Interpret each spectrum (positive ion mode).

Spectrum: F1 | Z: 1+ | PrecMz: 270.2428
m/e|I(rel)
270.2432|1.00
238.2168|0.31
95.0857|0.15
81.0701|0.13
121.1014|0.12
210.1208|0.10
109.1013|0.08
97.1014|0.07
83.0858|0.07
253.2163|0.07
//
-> Likely formula C16H31NO2 ([M+H]+, ion C16H32NO2+). RT = 602 s.
Ranked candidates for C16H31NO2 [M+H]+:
COC(=O)CCCCCCCC=CCCCCCN (in silico), p=0.11
not listed, p=0.89
Peak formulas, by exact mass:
270.2432: precursor
253.2163: C16H29O2+ (loss of NH3)
238.2168: C15H28NO+ (loss of CH4O)
121.1014: C9H13+ (loss of C7H19NO2)
109.1013: C8H13+ (loss of C8H19NO2)
97.1014: C7H13+ (loss of C9H19NO2)
95.0857: C7H11+ (loss of C9H21NO2)
83.0858: C6H11+ (loss of C10H21NO2)
81.0701: C6H9+ (loss of C10H23NO2)

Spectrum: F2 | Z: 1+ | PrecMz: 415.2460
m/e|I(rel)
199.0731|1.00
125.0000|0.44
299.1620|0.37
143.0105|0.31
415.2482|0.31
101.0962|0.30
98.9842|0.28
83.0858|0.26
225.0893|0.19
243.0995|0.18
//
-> Likely bis(2-butoxyethyl) 2-(3-hydroxybutoxy)ethyl phosphate, CCCCOCCOP(=O)(OCCOCCCC)OCCOCCC(C)O or a close isomer (C18H39O8P, [M+H]+). Class: Organic phosphoric acids and derivatives. RT = 561 s.
Peak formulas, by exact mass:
415.2482: precursor
299.1620: C12H28O6P+ (loss of C6H12O2)
243.0995: C8H20O6P+ (loss of C10H20O2)
225.0893: C8H18O5P+ (loss of C10H22O3)
199.0731: C6H16O5P+
143.0105: C2H8O5P+
125.0000: C2H6O4P+
101.0962: C6H13O+
98.9842: H4O4P+
83.0858: C6H11+

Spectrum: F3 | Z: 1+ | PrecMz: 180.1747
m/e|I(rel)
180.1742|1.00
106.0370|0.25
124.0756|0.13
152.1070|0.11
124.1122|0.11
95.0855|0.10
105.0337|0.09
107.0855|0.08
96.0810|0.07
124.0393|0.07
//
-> Likely formula C12H21N ([M+H]+, ion C12H22N+). RT = 486 s

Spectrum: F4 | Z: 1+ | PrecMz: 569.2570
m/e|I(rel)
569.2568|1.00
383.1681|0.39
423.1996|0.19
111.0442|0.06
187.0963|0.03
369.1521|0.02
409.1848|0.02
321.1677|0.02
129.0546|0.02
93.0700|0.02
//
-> Likely formula C26H42O12 ([M+Na]+, ion C26H42NaO12+). RT = 566 s.
Peak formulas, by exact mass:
569.2568: precursor
423.1996: C20H32NaO8+ (loss of C6H10O4)
409.1848: C19H30NaO8+ (loss of C7H12O4)
383.1681: C17H28NaO8+ (loss of C9H14O4)
369.1521: C16H26NaO8+
321.1677: C16H26NaO5+
187.0963: C9H15O4+
129.0546: C6H9O3+
111.0442: C6H7O2+
93.0700: C7H9+

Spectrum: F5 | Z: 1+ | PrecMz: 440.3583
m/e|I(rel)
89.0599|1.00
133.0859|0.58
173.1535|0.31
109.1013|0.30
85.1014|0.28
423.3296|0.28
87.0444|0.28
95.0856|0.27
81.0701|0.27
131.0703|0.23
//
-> Likely formula C22H46O7 ([M+NH4]+, ion C22H50NO7+). Class: Organooxygen compounds. A better scan would help confirm this. RT = 599 s.
Ranked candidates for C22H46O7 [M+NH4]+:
CCCCOCC(C)OCC(C)OCC(C)OCC(C)OCC(C)OCC(C)O, p=0.22
CCCCOC(C)COC(C)COC(C)COC(C)COC(C)COC(C)CO, p=0.06
not listed, p=0.72
Peak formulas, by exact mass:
173.1535: C10H21O2+
133.0859: C6H13O3+
131.0703: C6H11O3+
109.1013: C8H13+
95.0856: C7H11+
89.0599: C4H9O2+
87.0444: C4H7O2+
85.1014: C6H13+
81.0701: C6H9+

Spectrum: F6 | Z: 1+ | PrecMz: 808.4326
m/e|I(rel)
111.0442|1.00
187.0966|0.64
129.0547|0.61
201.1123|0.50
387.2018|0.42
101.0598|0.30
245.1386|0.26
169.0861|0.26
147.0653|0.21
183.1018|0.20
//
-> Best ion formula, uncertain: C38H66NO17+. RT = 578 s.
Ranked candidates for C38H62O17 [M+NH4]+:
C=CC(C)(CCC=C(C)C(=O)OC1C(C)OC(OC2C(OC(C)(C=C)CCC=C(C)C)OC(CO)C(O)C2O)C(O)C1O)OC1OC(CO)C(O)C(O)C1O, p=0.14
not listed, p=0.86
Peak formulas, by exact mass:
387.2018: C19H31O8+
245.1386: C12H21O5+
201.1123: C10H17O4+
187.0966: C9H15O4+
183.1018: C10H15O3+
169.0861: C9H13O3+
147.0653: C6H11O4+
129.0547: C6H9O3+
111.0442: C6H7O2+
101.0598: C5H9O2+

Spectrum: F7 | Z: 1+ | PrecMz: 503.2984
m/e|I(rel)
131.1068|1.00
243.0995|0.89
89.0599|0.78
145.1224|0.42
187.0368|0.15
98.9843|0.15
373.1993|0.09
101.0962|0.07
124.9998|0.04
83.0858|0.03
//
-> Likely formula C22H47O10P ([M+H]+, ion C22H48O10P+). RT = 564 s.
Ranked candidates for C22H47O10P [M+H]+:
CCCCOCCOCCOP(=O)(OCCOCCOCCC)OCCOCCOCCC (in silico), p=0.22
not listed, p=0.78
Peak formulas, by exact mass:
373.1993: C15H34O8P+ (loss of C7H14O2)
243.0995: C8H20O6P+
187.0368: C4H12O6P+
145.1224: C8H17O2+
131.1068: C7H15O2+
101.0962: C6H13O+
98.9843: H4O4P+
89.0599: C4H9O2+

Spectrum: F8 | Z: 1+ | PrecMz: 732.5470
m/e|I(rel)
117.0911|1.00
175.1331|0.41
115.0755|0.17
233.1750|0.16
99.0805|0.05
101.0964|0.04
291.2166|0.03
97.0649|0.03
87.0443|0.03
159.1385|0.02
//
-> [M+NH4]+ of C36H74O13, probably PPG (12), CC(O)COC(C)COC(C)COC(C)COC(C)COC(C)COC(C)COC(C)COC(C)COC(C)COC(C)COC(C)CO. Class: Organooxygen compounds. RT = 583 s.
Ranked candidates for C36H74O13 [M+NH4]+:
PPG (12), CC(O)COC(C)COC(C)COC(C)COC(C)COC(C)COC(C)COC(C)COC(C)COC(C)COC(C)COC(C)CO, p=0.89
not listed, p=0.11
Peak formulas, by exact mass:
233.1750: C12H25O4+
175.1331: C9H19O3+
117.0911: C6H13O2+
115.0755: C6H11O2+
101.0964: C6H13O+
99.0805: C6H11O+

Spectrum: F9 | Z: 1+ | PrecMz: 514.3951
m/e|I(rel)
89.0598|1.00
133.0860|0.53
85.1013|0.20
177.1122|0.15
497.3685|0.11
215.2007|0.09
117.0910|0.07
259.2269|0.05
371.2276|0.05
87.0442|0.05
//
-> [M+NH4]+ of C25H52O9; best candidate, uncertain: CCCCCCCCCOCCOCCOCCOCCOCCOCCOCCOCCO. Class: Organooxygen compounds. RT = 591 s.
Ranked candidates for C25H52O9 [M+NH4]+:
CCCCCCCCCOCCOCCOCCOCCOCCOCCOCCOCCO, p=0.65
not listed, p=0.35
Peak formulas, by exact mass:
497.3685: C25H53O9+ (loss of NH3)
371.2276: C16H35O9+ (loss of C9H21N)
259.2269: C15H31O3+
215.2007: C13H27O2+
177.1122: C8H17O4+
133.0860: C6H13O3+
117.0910: C6H13O2+
89.0598: C4H9O2+
87.0442: C4H7O2+
85.1013: C6H13+

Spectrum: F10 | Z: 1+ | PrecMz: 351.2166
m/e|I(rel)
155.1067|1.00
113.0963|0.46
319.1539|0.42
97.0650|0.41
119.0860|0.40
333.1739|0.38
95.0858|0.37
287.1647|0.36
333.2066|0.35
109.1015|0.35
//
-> Likely formula C20H30O5 ([M+H]+, ion C20H31O5+). RT = 505 s.
Ranked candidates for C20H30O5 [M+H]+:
CC1C2=CC(=O)OC2(O)CC2C1C(O)CC1C(C)(CO)CCCC21C, p=0.20
not listed, p=0.80
Peak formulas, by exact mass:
333.2066: C20H29O4+ (loss of H2O)
287.1647: C18H23O3+ (loss of C2H8O2)
155.1067: C9H15O2+ (loss of C11H16O3)
119.0860: C9H11+
113.0963: C7H13O+
109.1015: C8H13+
97.0650: C6H9O+
95.0858: C7H11+

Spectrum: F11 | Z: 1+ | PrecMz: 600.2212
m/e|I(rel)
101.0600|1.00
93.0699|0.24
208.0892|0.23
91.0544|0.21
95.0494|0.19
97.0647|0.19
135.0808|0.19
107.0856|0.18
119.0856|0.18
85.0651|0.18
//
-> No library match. Tentative formulas, best first: C27H39NO12P+, score 0.22. By mass alone: 135.0808 C9H11O+, 119.0856 C9H11+, 107.0856 C8H11+, 101.0600 C5H9O2+, 97.0647 C6H9O+, 95.0494 C6H7O+, 93.0699 C7H9+, 91.0544 C7H7+, 85.0651 C5H9O+. Possible markers: 91.0544 (benzyl or tropylium). RT = 589 s

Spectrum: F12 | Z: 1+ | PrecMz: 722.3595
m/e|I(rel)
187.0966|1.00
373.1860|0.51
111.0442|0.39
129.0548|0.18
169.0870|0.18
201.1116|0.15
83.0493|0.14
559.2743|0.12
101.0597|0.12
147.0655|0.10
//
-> Likely formula C33H52O16 ([M+NH4]+, ion C33H56NO16+). RT = 561 s.
Peak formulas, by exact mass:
559.2743: C27H43O12+ (loss of C6H13NO4)
373.1860: C18H29O8+
201.1116: C10H17O4+
187.0966: C9H15O4+
169.0870: C9H13O3+
147.0655: C6H11O4+
129.0548: C6H9O3+
111.0442: C6H7O2+
101.0597: C5H9O2+
83.0493: C5H7O+

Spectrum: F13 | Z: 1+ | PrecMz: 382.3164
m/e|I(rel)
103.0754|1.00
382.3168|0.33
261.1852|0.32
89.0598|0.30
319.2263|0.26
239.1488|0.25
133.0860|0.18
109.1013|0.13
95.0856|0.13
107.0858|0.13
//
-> Likely formula C19H40O6 ([M+NH4]+, ion C19H44NO6+). A better scan would help confirm this. RT = 585 s.
Peak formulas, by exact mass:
382.3168: precursor
239.1488: C10H23O6+ (loss of C9H21N)
133.0860: C6H13O3+
109.1013: C8H13+
107.0858: C8H11+
103.0754: C5H11O2+
95.0856: C7H11+
89.0598: C4H9O2+

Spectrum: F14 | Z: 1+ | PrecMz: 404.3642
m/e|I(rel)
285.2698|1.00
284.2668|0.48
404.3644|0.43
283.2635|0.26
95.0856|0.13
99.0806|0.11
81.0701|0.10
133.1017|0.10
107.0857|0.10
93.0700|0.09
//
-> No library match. No confident formula. By mass alone: 133.1017 C10H13+, 107.0857 C8H11+, 99.0806 C6H11O+, 95.0856 C7H11+, 93.0700 C7H9+, 81.0701 C6H9+. RT = 601 s

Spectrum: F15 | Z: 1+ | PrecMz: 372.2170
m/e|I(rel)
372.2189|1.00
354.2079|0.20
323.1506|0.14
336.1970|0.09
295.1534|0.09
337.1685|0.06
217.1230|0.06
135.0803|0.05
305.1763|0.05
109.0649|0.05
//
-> The ion is C22H30NO4+. RT = 486 s.
Peak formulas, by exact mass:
372.2189: precursor
336.1970: C22H26NO2+ (loss of 2 H2O)
217.1230: C14H17O2+ (loss of C8H13NO2)
135.0803: C9H11O+
109.0649: C7H9O+

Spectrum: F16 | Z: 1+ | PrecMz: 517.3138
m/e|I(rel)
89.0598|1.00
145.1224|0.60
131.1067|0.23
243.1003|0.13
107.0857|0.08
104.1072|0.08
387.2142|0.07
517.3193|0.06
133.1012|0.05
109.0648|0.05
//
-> Likely formula C23H49O10P ([M+H]+, ion C23H50O10P+). RT = 598 s.
Ranked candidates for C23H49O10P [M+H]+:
CCCCOCCOCCOP(=O)(OCCOCCOCCC)OCCOCCOCCCC (in silico), p=0.16
not listed, p=0.84
Peak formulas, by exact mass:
517.3193: precursor
387.2142: C16H36O8P+ (loss of C7H14O2)
243.1003: C8H20O6P+
145.1224: C8H17O2+
133.1012: C10H13+
131.1067: C7H15O2+
109.0648: C7H9O+
107.0857: C8H11+
89.0598: C4H9O2+

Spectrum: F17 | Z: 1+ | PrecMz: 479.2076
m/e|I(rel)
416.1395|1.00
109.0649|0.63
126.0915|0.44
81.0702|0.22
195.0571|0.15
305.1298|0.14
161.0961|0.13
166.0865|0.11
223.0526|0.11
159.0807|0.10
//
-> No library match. No confident formula. By mass alone: 166.0865 C9H12NO2+, 126.0915 C7H12NO+, 109.0649 C7H9O+, 81.0702 C6H9+. RT = 542 s

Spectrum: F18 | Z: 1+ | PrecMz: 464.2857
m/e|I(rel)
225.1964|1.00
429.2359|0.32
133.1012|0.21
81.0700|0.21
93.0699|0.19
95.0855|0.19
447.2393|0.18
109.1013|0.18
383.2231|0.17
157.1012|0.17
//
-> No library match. No confident formula. By mass alone: 157.1012 C12H13+, 133.1012 C10H13+, 109.1013 C8H13+, 95.0855 C7H11+, 93.0699 C7H9+, 81.0700 C6H9+. RT = 504 s

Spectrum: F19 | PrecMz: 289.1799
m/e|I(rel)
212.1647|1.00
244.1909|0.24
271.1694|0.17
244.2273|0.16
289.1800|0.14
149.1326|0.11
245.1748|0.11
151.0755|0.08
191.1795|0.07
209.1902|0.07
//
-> The ion is C18H25O3+. Much of the strong signal is not assigned to this ion. RT = 489 s

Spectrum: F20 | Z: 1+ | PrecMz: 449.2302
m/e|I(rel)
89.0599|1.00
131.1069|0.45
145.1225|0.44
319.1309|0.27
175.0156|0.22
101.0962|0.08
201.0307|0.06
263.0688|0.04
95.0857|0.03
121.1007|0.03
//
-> Likely formula C21H37O8P ([M+H]+, ion C21H38O8P+). RT = 589 s.
Ranked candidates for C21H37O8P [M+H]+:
CCCCOCCOCCOP(=O)(OCCOCCOCCC)Oc1ccccc1 (in silico), p=0.21
not listed, p=0.79
Peak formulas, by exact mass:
319.1309: C14H24O6P+ (loss of C7H14O2)
263.0688: C10H16O6P+ (loss of C11H22O2)
201.0307: C8H10O4P+
175.0156: C6H8O4P+
145.1225: C8H17O2+
131.1069: C7H15O2+
101.0962: C6H13O+
89.0599: C4H9O2+

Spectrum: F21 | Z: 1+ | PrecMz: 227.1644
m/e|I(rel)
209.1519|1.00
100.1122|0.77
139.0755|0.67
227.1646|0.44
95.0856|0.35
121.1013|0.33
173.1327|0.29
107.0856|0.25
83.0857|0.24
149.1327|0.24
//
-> Likely formula C13H22O3 ([M+H]+, ion C13H23O3+). RT = 580 s.
Peak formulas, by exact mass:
227.1646: precursor
173.1327: C13H17+ (loss of 3 H2O)
149.1327: C11H17+ (loss of C2H6O3)
139.0755: C8H11O2+ (loss of C5H12O)
121.1013: C9H13+ (loss of C4H10O3)
107.0856: C8H11+ (loss of C5H12O3)
95.0856: C7H11+ (loss of C6H12O3)
83.0857: C6H11+ (loss of C7H12O3)

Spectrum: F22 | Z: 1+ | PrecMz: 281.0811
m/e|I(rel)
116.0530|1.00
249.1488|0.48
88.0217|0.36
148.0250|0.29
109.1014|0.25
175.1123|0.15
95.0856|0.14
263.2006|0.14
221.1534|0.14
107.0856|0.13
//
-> Likely formula C10H20N2OS3 ([M+H]+, ion C10H21N2OS3+). A better scan would help confirm this. RT = 585 s.
Ranked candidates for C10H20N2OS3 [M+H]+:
S-(diethylcarbamothioylsulfanyl) N,N-diethylcarbamothioate, CCN(CC)C(=O)SSC(=S)N(CC)CC, p=0.22
not listed, p=0.78
Peak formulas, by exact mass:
148.0250: C5H10NS2+ (loss of C5H11NOS)
116.0530: C5H10NS+ (loss of C5H11NOS2)
109.1014: C8H13+ (loss of C2H8N2OS3)
107.0856: C8H11+ (loss of C2H10N2OS3)
95.0856: C7H11+ (loss of C3H10N2OS3)
88.0217: C3H6NS+ (loss of C7H15NOS2)

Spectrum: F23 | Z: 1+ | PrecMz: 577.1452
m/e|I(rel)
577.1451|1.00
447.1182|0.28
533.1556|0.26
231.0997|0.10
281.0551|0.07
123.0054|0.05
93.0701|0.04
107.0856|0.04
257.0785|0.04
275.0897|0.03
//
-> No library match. Tentative formulas, best first: C26H31ClNaO11+, score 0.26. Losses from the precursor: CO2 to 533.1556. By mass alone: 107.0856 C8H11+, 93.0701 C7H9+. RT = 588 s

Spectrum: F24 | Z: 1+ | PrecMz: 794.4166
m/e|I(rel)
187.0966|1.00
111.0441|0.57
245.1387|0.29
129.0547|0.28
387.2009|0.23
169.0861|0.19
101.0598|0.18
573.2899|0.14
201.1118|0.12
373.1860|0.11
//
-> Likely formula C37H60O17 ([M+NH4]+, ion C37H64NO17+). RT = 576 s.
Peak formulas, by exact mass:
573.2899: C28H45O12+
387.2009: C19H31O8+
373.1860: C18H29O8+
245.1387: C12H21O5+
201.1118: C10H17O4+
187.0966: C9H15O4+
169.0861: C9H13O3+
129.0547: C6H9O3+
111.0441: C6H7O2+
101.0598: C5H9O2+

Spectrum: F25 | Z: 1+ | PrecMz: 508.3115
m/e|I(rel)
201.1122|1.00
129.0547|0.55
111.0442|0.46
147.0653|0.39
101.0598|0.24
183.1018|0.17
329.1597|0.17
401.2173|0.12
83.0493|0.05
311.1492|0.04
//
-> [M+NH4]+ of C24H42O10, probably O=C(CCCCC(=O)OCCCCOC(=O)CCCCC(=O)OCCCCO)OCCCCO. RT = 476 s.
Ranked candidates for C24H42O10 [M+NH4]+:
O=C(CCCCC(=O)OCCCCOC(=O)CCCCC(=O)OCCCCO)OCCCCO, p=0.78
not listed, p=0.22
Peak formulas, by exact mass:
201.1122: C10H17O4+ (*C(=O)CCCCC(=O)OCCCCO)
183.1018: C10H15O3+
147.0653: C6H11O4+
129.0547: C6H9O3+
111.0442: C6H7O2+
101.0598: C5H9O2+
83.0493: C5H7O+

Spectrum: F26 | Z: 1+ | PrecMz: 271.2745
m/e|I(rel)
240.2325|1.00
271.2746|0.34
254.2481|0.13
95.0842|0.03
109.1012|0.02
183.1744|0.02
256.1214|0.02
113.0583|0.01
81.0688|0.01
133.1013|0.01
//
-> Tentatively N-[3-(methylamino)propyl]dodecanamide, CCCCCCCCCCCC(=O)NCCCNC or a related isomer (C16H34N2O, [M+H]+). RT = 481 s.
Ranked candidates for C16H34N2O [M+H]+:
N-[3-(methylamino)propyl]dodecanamide, CCCCCCCCCCCC(=O)NCCCNC, p=0.67
not listed, p=0.33
Peak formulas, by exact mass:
271.2746: precursor
254.2481: C16H32NO+ (loss of NH3)
240.2325: C15H30NO+ (loss of CH5N)

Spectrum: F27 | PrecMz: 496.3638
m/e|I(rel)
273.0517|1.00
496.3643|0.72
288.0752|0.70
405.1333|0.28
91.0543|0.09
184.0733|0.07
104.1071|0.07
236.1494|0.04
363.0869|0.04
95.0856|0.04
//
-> Best ion formula, uncertain: C28H50NO6+. A better scan would help confirm this. Much of the strong signal is not assigned to this ion. RT = 578 s

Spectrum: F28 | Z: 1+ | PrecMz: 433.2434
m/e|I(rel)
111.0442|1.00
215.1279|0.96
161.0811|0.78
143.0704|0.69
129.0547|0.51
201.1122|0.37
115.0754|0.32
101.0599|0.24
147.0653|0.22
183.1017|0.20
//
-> Likely formula C21H36O9 ([M+H]+, ion C21H37O9+). RT = 517 s.
Peak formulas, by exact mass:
215.1279: C11H19O4+
201.1122: C10H17O4+
183.1017: C10H15O3+
161.0811: C7H13O4+
147.0653: C6H11O4+
143.0704: C7H11O3+
129.0547: C6H9O3+
115.0754: C6H11O2+
111.0442: C6H7O2+
101.0599: C5H9O2+

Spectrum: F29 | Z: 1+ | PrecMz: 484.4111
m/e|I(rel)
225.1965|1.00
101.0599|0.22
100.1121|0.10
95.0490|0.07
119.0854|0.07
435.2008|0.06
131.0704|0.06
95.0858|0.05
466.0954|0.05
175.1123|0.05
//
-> Best ion formula, uncertain: C27H54N3O4+. RT = 506 s.
Peak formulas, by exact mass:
225.1965: C13H25N2O+
175.1123: C12H15O+
131.0704: C6H11O3+
119.0854: C9H11+
101.0599: C5H9O2+
100.1121: C6H14N+
95.0858: C7H11+
95.0490: C6H7O+

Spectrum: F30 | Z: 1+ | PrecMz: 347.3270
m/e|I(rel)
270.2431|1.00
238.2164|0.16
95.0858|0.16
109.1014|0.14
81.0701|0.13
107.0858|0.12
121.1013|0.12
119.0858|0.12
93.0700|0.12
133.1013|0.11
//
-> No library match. Tentative formulas, best first: C19H43N2O3+, score 0.44. By mass alone: 133.1013 C10H13+, 121.1013 C9H13+, 119.0858 C9H11+, 109.1014 C8H13+, 107.0858 C8H11+, 95.0858 C7H11+, 93.0700 C7H9+, 81.0701 C6H9+. RT = 603 s

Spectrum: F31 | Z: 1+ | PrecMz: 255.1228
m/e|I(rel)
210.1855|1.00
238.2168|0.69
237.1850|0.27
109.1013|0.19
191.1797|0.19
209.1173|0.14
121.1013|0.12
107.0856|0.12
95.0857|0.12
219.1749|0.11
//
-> The ion is C13H19O5+. A better scan would help confirm this. Much of the strong signal is not assigned to this ion. RT = 551 s

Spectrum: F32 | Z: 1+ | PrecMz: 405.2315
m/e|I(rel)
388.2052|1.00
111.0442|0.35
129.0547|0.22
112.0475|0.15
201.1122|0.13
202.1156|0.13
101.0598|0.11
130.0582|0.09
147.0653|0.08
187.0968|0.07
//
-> Best ion formula, uncertain: C19H34NO8+. What was isolated is the M+1 isotope of that ion. RT = 556 s

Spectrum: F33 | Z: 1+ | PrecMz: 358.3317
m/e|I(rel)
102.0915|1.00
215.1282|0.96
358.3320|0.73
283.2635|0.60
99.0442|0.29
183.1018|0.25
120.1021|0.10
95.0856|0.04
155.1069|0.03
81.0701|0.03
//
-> The ion is C21H44NO3+. A better scan would help confirm this. RT = 602 s.
Peak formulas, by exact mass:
358.3320: precursor
283.2635: C18H35O2+ (loss of C3H9NO)
99.0442: C5H7O2+

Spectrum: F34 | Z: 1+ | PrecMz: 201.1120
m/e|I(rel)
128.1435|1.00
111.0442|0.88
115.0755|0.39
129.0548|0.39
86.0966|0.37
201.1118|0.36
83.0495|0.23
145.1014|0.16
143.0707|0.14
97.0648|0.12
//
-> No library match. No confident formula. By mass alone: 143.0707 C7H11O3+, 129.0548 C6H9O3+, 115.0755 C6H11O2+, 111.0442 C6H7O2+, 97.0648 C6H9O+, 83.0495 C5H7O+. RT = 547 s

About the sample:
Source given for the study: Ocean Environmental Samples
MS platform: Q Exactive
This injection: method: Q Exactive
Project: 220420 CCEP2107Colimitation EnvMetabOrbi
Tags: Ocean
Repository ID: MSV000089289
